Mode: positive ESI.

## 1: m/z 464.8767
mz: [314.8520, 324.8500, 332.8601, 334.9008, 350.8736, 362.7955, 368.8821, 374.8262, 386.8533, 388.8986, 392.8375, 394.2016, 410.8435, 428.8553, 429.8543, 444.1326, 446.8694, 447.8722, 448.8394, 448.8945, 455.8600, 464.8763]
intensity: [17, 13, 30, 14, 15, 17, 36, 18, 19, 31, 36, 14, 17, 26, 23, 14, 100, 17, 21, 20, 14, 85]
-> Neutral losses: H2O to 446.8694, 2 H2O to 428.8553, 3 H2O to 410.8435. No confident formula. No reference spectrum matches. Retention 146 s.

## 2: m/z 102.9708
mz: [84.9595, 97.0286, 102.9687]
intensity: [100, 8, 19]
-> Likely inorganic or metal-containing ion. This scan alone may not settle the call. Retention 150 s.

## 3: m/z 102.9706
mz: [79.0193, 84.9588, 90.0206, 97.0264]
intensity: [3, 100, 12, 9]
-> Likely inorganic or metal-containing ion. This scan alone may not settle the call. Retention 153 s.

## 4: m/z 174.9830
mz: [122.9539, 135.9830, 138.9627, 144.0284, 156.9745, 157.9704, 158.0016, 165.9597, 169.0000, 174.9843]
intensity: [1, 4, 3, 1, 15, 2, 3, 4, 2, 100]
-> Likely inorganic or metal-containing ion. This scan alone may not settle the call. Retention 153 s.

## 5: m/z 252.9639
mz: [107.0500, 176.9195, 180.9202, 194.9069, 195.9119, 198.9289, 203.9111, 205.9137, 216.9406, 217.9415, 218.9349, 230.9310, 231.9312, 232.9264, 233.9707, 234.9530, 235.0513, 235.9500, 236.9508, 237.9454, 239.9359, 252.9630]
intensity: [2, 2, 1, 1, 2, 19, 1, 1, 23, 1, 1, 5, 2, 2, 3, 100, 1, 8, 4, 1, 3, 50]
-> Likely inorganic or metal-containing ion. Retention 154 s.

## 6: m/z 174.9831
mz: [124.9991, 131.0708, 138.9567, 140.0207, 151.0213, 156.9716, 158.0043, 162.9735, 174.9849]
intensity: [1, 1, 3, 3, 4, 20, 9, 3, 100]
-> Likely inorganic or metal-containing ion. This scan alone may not settle the call. Retention 165 s.

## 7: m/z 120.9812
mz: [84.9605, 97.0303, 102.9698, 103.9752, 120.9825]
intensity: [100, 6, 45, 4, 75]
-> Likely inorganic or metal-containing ion. This scan alone may not settle the call. Retention 173 s.

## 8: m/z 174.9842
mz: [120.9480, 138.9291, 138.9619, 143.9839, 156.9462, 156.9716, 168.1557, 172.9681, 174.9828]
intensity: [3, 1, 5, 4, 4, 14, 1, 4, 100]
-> Likely inorganic or metal-containing ion. Retention 175 s.

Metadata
Organism: Homo sapiens
MS platform: maXis
Sample: method: C18 reverse phase, ESI positive, maXis; extract: ethanol-water 1:1; clinical group: healthy; material: facial skin swab
Study: Shiseido skin samples
Keywords: skin, beauty products
